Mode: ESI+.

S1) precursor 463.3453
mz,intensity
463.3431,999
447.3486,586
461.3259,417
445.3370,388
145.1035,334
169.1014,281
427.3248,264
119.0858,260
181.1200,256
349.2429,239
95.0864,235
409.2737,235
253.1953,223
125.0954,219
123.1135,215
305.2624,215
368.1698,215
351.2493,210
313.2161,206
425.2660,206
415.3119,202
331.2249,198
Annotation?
Tentative composition C28H47O5+. This scan alone may not settle the call. tR 8.7 min.

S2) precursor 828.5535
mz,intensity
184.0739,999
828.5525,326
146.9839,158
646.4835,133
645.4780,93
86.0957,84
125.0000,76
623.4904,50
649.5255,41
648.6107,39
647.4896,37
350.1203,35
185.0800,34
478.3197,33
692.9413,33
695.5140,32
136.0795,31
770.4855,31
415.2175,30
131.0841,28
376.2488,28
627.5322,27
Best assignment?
Tentative composition C46H80NNaO8P+. Class: Glycerophospholipids. (p = 0.85). tR 8.7 min.
Assigned peaks: m/z 828.5525 C46H80NNaO8P+ (precursor); m/z 146.9839 C4H4O4P+; m/z 86.0957 C5H12N+

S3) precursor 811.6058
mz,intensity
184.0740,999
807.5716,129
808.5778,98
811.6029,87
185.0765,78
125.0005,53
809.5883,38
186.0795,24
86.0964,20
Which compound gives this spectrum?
[M+H]+ of PC 38:4, C46H84NO8P. What was isolated is the M+1 isotope of that ion. (p = 0.91). tR 8.6 min.

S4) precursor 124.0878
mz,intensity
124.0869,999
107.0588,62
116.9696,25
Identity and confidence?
Tentative composition C6H10N3+. This scan alone may not settle the call. tR 8.6 min.

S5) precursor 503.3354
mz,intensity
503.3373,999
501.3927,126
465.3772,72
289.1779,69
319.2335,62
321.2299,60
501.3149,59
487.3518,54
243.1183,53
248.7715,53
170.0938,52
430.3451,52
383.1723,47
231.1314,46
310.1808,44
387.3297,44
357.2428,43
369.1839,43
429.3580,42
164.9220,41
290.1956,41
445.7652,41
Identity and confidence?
Tentative composition C28H48NaO6+. This scan alone may not settle the call. tR 8.6 min.

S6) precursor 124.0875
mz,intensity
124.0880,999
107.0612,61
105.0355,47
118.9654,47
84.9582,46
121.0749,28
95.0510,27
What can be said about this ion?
C6H10N3+; most likely C6H9N3 as [M+H]+. No structure assigned. tR 8.6 min.

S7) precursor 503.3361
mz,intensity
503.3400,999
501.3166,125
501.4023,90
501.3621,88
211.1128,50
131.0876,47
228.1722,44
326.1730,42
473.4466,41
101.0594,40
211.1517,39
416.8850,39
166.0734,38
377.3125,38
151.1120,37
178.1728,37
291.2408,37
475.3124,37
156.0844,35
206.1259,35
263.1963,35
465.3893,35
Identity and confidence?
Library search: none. No formula scored well. tR 8.6 min.

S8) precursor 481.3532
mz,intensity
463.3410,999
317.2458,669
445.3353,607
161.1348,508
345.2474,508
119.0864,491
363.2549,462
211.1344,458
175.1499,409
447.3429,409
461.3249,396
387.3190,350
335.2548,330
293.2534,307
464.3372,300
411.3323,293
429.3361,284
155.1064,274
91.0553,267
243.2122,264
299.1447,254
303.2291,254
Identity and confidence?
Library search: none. No formula scored well. By mass alone: 119.0864 C9H11+, 91.0553 C7H7+. tR 8.6 min.

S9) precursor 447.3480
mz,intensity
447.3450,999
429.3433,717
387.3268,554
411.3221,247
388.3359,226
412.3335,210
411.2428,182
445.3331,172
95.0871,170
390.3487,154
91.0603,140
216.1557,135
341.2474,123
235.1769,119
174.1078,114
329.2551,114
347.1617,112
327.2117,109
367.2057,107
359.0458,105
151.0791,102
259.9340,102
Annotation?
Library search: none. No formula scored well. Neutral losses: C2H4O2 to 387.3268. tR 8.5 min.

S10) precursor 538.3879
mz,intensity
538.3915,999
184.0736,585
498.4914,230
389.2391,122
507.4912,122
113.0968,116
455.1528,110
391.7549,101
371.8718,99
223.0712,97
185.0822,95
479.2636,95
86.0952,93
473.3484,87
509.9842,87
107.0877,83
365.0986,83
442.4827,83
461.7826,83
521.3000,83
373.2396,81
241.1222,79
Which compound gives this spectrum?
Tentative composition C27H57NO7P+. tR 8.6 min.

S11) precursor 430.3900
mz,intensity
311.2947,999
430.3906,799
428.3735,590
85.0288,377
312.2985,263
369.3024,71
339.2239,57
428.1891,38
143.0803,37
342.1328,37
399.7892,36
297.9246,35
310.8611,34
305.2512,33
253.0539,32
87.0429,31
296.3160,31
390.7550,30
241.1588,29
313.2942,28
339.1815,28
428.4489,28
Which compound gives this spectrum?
[M]+ of C25H52NO4; a weak lead is bis(2-hydroxyethyl)-methyl-(2-octadecanoyloxyethyl)azanium, CCCCCCCCCCCCCCCCCC(=O)OCC[N+](C)(CCO)CCO or something close to it. This scan alone may not settle the call. (p = 0.56). tR 8.5 min.
Candidates, with the chance of each: 0.56 bis(2-hydroxyethyl)-methyl-(2-octadecanoyloxyethyl)azanium, CCCCCCCCCCCCCCCCCC(=O)OCC[N+](C)(CCO)CCO as [M]+; 0.03 2-(2-prop-2-enoxyethoxy)ethyl octadecanoate, C=CCOCCOCCOC(=O)CCCCCCCCCCCCCCCCC as [M+NH4]+; 0.03 2-[2-[2-(methylamino)ethoxy]ethoxy]ethyl octadecanoate, CCCCCCCCCCCCCCCCCC(=O)OCCOCCOCCNC as [M+H]+; 0.38 other
Assigned peaks: m/z 430.3906 C25H52NO4+ (precursor); m/z 311.2947 C20H39O2+; m/z 85.0288 C4H5O2+

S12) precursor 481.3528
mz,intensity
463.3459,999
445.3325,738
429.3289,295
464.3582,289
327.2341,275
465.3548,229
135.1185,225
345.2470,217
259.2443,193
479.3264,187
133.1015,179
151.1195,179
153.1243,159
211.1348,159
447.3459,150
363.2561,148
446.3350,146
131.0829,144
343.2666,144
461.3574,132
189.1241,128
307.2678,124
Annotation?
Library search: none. No formula scored well. Neutral losses: 2 H2O to 445.3325. By mass alone: 133.1015 C10H13+. tR 8.6 min.

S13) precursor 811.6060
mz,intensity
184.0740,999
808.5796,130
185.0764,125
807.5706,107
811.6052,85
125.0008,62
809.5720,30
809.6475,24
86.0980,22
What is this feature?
[M+H]+ of PC 38:4, C46H84NO8P. What was isolated is the M+1 isotope of that ion. (p = 0.91). tR 8.7 min.

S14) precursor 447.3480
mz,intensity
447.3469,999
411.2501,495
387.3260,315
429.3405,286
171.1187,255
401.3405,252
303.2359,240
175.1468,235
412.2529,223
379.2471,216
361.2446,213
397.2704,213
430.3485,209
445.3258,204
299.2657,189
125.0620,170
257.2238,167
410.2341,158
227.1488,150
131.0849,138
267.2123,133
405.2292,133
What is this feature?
Tentative composition C28H47O4+. Much of the strong signal is not assigned to this ion. tR 8.4 min.

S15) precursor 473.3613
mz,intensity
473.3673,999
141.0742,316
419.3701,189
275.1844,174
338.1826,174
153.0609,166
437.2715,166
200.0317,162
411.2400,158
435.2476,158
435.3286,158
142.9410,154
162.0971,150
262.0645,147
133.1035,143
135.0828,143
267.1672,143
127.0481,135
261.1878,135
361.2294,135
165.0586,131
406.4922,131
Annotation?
Tentative composition C30H49O4+. This scan alone may not settle the call. Much of the strong signal is not assigned to this ion. tR 8.5 min.

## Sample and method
Organism: Homo sapiens
Mass spectrometer: maXis 4G
Preparation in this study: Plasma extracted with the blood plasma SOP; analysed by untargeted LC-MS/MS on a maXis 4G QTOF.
Material: blood plasma
Clinical group: liver cirrhosis
Project: Nobel twin study blood plasma
